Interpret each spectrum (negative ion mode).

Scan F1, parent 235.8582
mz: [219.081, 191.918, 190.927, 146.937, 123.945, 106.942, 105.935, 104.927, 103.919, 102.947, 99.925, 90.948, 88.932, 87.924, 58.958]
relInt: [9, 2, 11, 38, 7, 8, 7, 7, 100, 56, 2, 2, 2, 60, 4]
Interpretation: Reads as inorganic or metal-containing ion. The spectrum may be mixed. Eluted at 2.5 min. CE 40.

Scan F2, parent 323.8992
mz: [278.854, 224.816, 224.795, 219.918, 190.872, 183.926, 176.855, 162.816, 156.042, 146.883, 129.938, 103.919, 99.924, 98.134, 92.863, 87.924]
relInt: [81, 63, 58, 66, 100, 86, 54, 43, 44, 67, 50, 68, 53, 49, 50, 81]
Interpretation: Reads as inorganic or metal-containing ion. Eluted at 2.5 min. CE 40.

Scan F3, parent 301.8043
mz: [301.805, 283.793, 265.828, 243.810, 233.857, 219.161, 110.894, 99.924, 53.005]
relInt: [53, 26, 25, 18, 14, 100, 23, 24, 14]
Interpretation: Reads as inorganic or metal-containing ion. The spectrum may be mixed. Eluted at 2.5 min. CE 40.

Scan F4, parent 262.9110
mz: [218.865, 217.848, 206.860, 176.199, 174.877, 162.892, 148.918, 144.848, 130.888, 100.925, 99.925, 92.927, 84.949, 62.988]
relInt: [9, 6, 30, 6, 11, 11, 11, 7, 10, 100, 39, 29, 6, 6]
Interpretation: Reads as inorganic or metal-containing ion. The spectrum may be mixed. Eluted at 2.5 min. CE 40.

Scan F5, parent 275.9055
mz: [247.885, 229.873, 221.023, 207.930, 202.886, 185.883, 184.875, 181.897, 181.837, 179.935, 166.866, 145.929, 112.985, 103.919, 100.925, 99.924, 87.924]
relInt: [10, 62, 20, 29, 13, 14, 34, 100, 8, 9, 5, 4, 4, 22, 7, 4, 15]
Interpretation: Reads as inorganic or metal-containing ion. The spectrum may be mixed. Eluted at 2.5 min. CE 40.

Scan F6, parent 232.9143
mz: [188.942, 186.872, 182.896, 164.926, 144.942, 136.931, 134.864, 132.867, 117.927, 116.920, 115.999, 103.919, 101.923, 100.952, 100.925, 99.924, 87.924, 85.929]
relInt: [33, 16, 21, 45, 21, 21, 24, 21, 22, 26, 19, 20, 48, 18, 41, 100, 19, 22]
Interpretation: Reads as inorganic or metal-containing ion. The spectrum may be mixed. Eluted at 2.5 min. CE 40.

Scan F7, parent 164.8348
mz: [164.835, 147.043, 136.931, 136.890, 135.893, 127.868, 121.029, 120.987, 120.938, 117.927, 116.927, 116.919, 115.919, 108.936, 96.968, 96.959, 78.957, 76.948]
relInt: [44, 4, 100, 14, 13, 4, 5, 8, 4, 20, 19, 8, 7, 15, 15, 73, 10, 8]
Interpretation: Reads as inorganic or metal-containing ion. The spectrum may be mixed. Eluted at 2.5 min. CE 40.

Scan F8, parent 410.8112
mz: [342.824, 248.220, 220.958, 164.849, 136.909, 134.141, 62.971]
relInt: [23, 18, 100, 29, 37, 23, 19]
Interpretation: Reads as inorganic or metal-containing ion. Eluted at 2.5 min. CE 40.

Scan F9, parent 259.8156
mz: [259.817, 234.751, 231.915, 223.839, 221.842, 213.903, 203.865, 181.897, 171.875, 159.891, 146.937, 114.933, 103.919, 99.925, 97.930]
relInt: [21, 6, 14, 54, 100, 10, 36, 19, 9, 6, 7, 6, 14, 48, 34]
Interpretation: Reads as inorganic or metal-containing ion. The spectrum may be mixed. Eluted at 2.5 min. CE 40.

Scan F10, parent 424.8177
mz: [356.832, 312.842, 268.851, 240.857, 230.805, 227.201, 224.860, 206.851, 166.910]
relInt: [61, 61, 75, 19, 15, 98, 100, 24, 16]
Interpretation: Reads as inorganic or metal-containing ion. Eluted at 2.5 min. CE 40.

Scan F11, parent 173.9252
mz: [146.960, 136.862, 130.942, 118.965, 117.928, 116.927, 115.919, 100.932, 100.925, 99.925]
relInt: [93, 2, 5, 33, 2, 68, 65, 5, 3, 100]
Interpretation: Reads as inorganic or metal-containing ion. Eluted at 2.5 min. CE 40.

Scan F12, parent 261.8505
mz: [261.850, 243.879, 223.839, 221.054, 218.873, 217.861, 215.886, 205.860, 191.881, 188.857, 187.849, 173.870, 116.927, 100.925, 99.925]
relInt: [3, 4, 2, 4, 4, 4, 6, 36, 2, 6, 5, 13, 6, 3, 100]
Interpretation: Reads as inorganic or metal-containing ion. Eluted at 2.5 min. CE 40.

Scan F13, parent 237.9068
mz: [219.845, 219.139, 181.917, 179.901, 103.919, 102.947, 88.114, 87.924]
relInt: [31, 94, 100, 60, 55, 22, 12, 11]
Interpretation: Reads as inorganic or metal-containing ion. The spectrum may be mixed. Eluted at 2.5 min. CE 40.

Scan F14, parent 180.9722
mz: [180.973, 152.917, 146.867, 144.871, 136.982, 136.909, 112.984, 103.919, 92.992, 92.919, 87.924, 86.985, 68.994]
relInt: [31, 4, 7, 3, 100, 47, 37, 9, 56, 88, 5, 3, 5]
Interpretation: Reads as inorganic or metal-containing ion. Eluted at 2.5 min. CE 40.

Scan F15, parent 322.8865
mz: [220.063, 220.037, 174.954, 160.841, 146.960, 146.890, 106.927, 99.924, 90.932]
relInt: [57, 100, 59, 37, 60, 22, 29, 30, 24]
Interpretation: Reads as inorganic or metal-containing ion. The spectrum may be mixed. Eluted at 2.5 min. CE 40.

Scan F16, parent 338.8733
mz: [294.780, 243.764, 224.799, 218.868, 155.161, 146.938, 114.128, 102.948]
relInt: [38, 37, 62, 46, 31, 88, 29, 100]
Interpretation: Reads as inorganic or metal-containing ion. The spectrum may be mixed. Eluted at 2.5 min. CE 40.

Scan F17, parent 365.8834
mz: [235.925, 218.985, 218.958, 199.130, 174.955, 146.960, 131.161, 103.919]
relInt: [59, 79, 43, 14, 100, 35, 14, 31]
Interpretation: Reads as inorganic or metal-containing ion. Eluted at 2.5 min. CE 40.

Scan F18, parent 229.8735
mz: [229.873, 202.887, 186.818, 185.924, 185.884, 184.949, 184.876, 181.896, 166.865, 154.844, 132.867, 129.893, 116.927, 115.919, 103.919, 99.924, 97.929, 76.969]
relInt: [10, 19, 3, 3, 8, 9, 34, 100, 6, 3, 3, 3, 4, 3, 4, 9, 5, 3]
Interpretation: Reads as inorganic or metal-containing ion. Eluted at 2.5 min. CE 40.

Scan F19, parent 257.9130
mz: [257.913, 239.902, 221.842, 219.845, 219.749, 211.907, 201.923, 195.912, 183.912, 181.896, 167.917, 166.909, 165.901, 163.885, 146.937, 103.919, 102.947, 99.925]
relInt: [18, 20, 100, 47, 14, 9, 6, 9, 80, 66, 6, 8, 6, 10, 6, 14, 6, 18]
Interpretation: Reads as inorganic or metal-containing ion. Eluted at 2.5 min. CE 40.

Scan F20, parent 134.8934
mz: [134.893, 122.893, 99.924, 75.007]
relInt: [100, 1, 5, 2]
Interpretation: Reads as inorganic or metal-containing ion. This scan alone may not settle the call. The spectrum may be mixed. Eluted at 2.5 min. CE 40.

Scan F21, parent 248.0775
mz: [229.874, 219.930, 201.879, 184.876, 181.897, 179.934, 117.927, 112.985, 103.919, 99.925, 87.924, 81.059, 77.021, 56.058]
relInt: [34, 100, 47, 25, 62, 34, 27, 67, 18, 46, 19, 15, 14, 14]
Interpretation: Reads as inorganic or metal-containing ion. The spectrum may be mixed. Eluted at 2.5 min. CE 40.

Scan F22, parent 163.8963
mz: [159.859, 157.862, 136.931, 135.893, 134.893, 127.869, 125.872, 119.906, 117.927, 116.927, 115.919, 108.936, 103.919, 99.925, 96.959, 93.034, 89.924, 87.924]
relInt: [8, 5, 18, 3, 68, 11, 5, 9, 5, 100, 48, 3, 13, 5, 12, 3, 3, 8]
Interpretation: Reads as inorganic or metal-containing ion. Eluted at 2.5 min. CE 40.

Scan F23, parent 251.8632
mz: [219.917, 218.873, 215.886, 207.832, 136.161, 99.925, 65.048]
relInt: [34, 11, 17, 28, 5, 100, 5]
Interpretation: Reads as inorganic or metal-containing ion. The spectrum may be mixed. Eluted at 2.5 min. CE 40.

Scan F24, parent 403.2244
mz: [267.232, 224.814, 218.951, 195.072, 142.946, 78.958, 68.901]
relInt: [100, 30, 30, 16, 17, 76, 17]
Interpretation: Best ion formula, uncertain: C20H36O6P-. The spectrum may be mixed. Eluted at 2.5 min. CE 40.
Possible structures for C20H37O6P [M-H]- (probability): CCCCCCC1CC1CCCCCCCC(=O)OCC1COP(=O)(O)O1: 0.25; CCCCCCCC=CCCCCCCCC(=O)OCC1COP(=O)(O)O1 (in silico): 0.08; none of these: 0.67
Annotated peaks: m/z 78.958 O3P-; m/z 267.232 C17H31O2-

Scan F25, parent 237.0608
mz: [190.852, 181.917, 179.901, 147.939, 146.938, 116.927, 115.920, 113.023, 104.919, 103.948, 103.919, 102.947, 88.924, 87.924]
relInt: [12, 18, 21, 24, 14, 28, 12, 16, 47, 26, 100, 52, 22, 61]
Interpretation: Reads as inorganic or metal-containing ion. The spectrum may be mixed. Eluted at 2.5 min. CE 40.

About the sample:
Organism: Edwardsiella tarda
Mass spectrometer: Agilent 6470A
Preparation in this study: Cells grown in M9 with or without Arg for 5 h, quenched in cold methanol, extracted with methanol, dried, redissolved in 80% methanol; Vanquish UHPLC with C18 column, Orbitrap MS, Compound Discoverer.
Sample: treatment: control (no arginine); material: Bacterial cells; time: 5 h; strain: ATCC 15947; medium: M9 minimal medium
Project: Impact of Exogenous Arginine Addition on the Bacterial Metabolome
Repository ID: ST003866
